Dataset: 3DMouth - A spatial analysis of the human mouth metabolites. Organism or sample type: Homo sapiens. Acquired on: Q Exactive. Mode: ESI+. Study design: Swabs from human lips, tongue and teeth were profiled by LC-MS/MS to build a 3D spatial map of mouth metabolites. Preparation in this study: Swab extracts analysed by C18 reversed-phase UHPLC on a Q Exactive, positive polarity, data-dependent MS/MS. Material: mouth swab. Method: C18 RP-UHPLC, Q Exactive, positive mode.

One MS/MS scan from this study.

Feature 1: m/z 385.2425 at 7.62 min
strong (>30%): 89.0601 [C4H9O2+] 103.0756 [C5H11O2+] 123.0917 133.0859
medium (5-30%): 81.0711 [C6H9+] 87.0445 [C4H7O2+] 95.0858 [C7H11+] 108.0696 121.0762 124.0759 124.0965 147.1016 [C7H15O3+] 149.0709 177.1130 [C8H17O4+]
weak (<5%): 83.0867 [C6H11+] 104.0800 106.0665
Annotation?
Composition C17H37O9+; not identified further.
